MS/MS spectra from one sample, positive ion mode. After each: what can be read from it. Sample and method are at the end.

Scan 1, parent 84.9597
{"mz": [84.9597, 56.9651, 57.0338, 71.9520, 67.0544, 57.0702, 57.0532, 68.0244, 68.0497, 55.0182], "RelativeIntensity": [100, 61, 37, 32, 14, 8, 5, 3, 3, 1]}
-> Precursor loses CO to 56.9651. No formula scored well. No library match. Observed at 45 s.

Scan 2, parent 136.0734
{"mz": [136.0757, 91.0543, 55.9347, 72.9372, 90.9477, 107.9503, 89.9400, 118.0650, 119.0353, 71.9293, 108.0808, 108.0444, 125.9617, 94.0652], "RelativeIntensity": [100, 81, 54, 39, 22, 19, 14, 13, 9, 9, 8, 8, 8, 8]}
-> Composition C8H10NO+; not identified further. Observed at 47 s.

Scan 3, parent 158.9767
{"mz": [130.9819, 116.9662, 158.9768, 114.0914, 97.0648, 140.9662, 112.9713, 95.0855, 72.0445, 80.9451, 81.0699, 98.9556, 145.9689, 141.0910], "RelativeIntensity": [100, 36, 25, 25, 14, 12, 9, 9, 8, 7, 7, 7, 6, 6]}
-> Precursor loses H2O to 140.9662, CO to 130.9819, C2H2O to 116.9662. No formula scored well. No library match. Observed at 47 s.

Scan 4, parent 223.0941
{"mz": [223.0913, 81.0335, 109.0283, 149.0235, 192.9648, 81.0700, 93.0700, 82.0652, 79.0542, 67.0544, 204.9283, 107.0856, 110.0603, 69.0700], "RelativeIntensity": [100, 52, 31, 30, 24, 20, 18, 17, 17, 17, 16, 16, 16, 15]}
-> Small ions: 93.0700 C7H9+, 81.0700 C6H9+, 81.0335 C5H5O+. No formula scored well. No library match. Observed at 47 s.

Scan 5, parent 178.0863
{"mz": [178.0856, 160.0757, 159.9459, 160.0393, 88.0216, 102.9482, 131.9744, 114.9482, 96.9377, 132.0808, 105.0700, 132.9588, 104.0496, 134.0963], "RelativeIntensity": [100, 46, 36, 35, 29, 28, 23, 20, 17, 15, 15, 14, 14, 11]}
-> Precursor loses H2O to 160.0757, CO2 to 134.0963, CH2O2 to 132.0808. Ion C10H12NO2+, likely [M+H]+ of C10H11NO2; structure open. Observed at 48 s.

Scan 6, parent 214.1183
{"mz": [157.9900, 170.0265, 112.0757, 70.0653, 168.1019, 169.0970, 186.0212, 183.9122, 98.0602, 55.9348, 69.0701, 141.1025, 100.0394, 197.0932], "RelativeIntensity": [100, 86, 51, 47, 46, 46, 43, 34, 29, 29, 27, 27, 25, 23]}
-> Precursor loses CH3NO to 169.0970. Composition C9H16N3O3+; not identified further. Observed at 49 s.

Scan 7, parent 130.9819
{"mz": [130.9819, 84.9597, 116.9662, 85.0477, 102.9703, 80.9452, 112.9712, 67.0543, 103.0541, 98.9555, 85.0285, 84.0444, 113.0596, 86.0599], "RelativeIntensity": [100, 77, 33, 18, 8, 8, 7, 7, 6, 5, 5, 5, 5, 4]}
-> No formula scored well. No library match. Observed at 50 s.

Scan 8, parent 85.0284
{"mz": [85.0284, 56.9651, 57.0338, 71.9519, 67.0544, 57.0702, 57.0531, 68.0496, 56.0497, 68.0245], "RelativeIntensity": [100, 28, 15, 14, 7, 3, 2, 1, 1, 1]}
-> Precursor loses CO to 57.0338. Ion C4H5O2+, likely [M+H]+ of C4H4O2; structure open. Observed at 52 s.

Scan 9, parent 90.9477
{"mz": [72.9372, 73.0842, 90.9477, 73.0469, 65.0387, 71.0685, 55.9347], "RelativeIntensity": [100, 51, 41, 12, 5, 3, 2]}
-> Precursor loses H2O to 72.9372. No formula scored well. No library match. Observed at 53 s.

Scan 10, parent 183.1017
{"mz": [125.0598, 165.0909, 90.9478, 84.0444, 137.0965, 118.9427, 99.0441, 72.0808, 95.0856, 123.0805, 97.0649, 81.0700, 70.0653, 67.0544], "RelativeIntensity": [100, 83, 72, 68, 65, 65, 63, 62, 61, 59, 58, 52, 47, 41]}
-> Precursor loses H2O to 165.0909, CH2O2 to 137.0965, C2H4O2 to 123.0805. Small ions: 137.0965 C9H13O+, 125.0598 C7H9O2+, 99.0441 C5H7O2+. No formula scored well. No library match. Observed at 54 s.

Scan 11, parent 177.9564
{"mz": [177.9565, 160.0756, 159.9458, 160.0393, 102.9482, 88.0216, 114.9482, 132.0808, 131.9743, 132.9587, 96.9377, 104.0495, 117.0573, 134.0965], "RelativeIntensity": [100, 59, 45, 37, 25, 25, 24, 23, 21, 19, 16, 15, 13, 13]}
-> Probably not a sample metabolite as such: iron adduct ion, FeC3H6O5+. Observed at 54 s.

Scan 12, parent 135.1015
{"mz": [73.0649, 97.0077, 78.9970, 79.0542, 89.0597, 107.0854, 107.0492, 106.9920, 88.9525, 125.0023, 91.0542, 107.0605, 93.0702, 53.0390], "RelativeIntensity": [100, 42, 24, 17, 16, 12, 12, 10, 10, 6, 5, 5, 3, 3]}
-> Precursor loses C2H6O to 89.0597. Tentatively 2-(2-Ethoxyethoxy)ethanol, CCOCCOCCO (C6H14O3, [M+H]+). Observed at 55 s.

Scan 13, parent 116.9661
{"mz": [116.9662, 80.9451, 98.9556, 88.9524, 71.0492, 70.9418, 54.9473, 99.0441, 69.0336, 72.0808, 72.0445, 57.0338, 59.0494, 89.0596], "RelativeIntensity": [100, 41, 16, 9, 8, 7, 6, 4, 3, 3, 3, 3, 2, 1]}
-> Precursor loses H2O to 98.9556, 2 H2O to 80.9451. No formula scored well. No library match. Observed at 55 s.

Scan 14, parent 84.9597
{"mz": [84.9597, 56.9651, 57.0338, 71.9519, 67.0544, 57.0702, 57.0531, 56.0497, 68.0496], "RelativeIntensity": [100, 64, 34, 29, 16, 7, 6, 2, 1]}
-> Precursor loses CO to 56.9651. No formula scored well. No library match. Observed at 56 s.

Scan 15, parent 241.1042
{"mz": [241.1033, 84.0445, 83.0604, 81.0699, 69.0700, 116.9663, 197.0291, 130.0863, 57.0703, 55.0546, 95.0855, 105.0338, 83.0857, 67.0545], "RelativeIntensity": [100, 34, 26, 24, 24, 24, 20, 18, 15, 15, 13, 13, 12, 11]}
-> Small ions: 84.0445 C4H6NO+, 83.0604 C4H7N2+, 81.0699 C6H9+. Ranked ion formulas (unconfirmed): C8H13N6O3+, score 0.14. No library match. Observed at 56 s.

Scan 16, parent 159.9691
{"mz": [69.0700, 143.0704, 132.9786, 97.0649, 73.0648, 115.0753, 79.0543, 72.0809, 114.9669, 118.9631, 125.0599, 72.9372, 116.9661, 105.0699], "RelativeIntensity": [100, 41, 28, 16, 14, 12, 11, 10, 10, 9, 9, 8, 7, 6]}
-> Reads as inorganic or metal-containing ion. A better scan would help confirm this. Observed at 57 s.

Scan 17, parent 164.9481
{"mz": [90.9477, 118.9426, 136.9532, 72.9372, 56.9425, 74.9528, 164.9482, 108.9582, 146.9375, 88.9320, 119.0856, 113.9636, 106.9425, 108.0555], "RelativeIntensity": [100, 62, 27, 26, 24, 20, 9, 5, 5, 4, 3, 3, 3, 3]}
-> Reads as inorganic or metal-containing ion. Observed at 58 s.

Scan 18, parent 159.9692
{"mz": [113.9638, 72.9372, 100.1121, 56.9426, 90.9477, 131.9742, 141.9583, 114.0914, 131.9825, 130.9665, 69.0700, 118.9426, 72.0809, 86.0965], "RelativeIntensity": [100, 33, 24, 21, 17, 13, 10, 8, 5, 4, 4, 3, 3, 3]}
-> Reads as inorganic or metal-containing ion. Observed at 58 s.

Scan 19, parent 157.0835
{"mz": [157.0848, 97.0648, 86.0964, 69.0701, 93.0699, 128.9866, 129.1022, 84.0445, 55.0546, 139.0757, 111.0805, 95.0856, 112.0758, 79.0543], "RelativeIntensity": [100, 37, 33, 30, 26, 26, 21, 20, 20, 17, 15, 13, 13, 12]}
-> Small ions: 112.0758 C6H10NO+, 84.0445 C4H6NO+. No formula scored well. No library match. Observed at 59 s.

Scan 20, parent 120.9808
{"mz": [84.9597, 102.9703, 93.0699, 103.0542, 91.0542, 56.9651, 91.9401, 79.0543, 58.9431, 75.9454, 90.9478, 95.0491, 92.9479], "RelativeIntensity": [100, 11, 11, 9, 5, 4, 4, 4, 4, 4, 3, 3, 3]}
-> Reads as inorganic or metal-containing ion. Observed at 60 s.

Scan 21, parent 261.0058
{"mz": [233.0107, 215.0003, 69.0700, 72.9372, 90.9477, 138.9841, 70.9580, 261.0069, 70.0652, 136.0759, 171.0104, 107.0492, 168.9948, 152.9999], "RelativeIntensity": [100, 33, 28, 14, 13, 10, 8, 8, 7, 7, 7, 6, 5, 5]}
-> Probably not a sample metabolite as such: iron adduct ion, FeC8H13O6+. Observed at 60 s.

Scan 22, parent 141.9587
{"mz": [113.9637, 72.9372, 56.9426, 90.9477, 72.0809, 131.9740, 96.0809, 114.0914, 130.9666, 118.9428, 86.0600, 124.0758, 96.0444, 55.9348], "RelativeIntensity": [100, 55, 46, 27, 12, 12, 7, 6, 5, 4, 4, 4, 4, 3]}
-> Reads as inorganic or metal-containing ion. Observed at 61 s.

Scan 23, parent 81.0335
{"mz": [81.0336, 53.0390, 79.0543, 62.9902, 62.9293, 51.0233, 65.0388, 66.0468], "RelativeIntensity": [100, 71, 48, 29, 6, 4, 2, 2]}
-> Precursor loses CO to 53.0390. Composition C5H5O+; not identified further. Observed at 62 s.

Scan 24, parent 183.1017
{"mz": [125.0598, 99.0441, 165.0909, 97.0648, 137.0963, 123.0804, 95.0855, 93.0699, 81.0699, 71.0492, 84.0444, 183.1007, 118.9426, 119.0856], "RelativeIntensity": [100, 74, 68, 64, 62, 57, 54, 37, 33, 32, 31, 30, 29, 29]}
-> Precursor loses H2O to 165.0909, CH2O2 to 137.0963, C2H4O2 to 123.0804, CH2O2 + H2O to 119.0856. Small ions: 125.0598 C7H9O2+, 99.0441 C5H7O2+, 97.0648 C6H9O+. No formula scored well. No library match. Observed at 64 s.

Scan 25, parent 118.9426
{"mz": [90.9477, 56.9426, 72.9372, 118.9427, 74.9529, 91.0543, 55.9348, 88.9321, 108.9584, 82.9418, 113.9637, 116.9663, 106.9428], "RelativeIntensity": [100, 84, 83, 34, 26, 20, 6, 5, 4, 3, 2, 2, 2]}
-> Reads as inorganic or metal-containing ion. Observed at 64 s.

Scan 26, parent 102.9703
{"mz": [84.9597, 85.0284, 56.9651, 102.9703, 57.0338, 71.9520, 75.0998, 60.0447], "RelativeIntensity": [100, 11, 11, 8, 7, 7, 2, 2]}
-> Precursor loses H2O to 84.9597, CH2O2 to 56.9651. No formula scored well. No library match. Observed at 64 s.

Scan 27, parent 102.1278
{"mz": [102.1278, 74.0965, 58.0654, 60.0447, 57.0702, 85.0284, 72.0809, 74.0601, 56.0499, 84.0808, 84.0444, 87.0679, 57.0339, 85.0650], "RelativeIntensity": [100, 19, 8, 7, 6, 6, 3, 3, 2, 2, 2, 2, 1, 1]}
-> Precursor loses C2H4 to 74.0965, C2H7N to 57.0702. Tentatively Triethylamine, CCN(CC)CC (C6H15N, [M+H]+). Observed at 65 s.
Structure candidates for C6H15N [M+H]+, most likely first: Triethylamine, CCN(CC)CC (0.53); something else (0.47)

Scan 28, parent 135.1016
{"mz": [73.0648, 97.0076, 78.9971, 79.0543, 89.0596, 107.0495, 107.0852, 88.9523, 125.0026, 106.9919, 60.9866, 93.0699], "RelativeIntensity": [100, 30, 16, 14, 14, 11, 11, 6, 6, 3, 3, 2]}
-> Precursor loses C2H6O to 89.0596. Tentatively 2-(2-Ethoxyethoxy)ethanol, CCOCCOCCO (C6H14O3, [M+H]+). Observed at 66 s.
Structure candidates for C6H14O3 [M+H]+, most likely first: 2-(2-Ethoxyethoxy)ethanol, CCOCCOCCO (0.60); something else (0.40)

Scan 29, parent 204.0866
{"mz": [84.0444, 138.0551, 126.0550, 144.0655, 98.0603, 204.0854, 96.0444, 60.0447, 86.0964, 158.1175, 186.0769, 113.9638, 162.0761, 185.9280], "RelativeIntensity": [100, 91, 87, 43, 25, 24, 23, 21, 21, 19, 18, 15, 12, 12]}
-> Precursor loses H2O to 186.0769, C2H2O to 162.0761, C2H4O2 to 144.0655. Likely N-acetylglucosamine, CC(=O)NC1C(O)OC(CO)C(O)C1O or a close isomer (C8H15NO6, [M+H-H2O]+). Observed at 66 s.
Structure candidates, most likely first: N-acetylglucosamine, CC(=O)NC1C(O)OC(CO)C(O)C1O as [M+H-H2O]+ (0.27); N-Acetyl-glucopyranosylamine, CC(=O)NC1OC(CO)C(O)C(O)C1O as [M+H-H2O]+ (0.10); CC1=NC2C(O1)OC(CO)C(O)C2O as [M+H]+ (0.04); something else (0.59)

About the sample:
Mass spectrometer: Q Exactive
Study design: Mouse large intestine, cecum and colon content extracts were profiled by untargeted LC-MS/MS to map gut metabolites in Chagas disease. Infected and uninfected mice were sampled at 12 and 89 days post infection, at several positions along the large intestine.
Run type: blank
Method: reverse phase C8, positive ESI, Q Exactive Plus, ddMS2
Study: Mice GIMap Large-Intestine Positive
Repository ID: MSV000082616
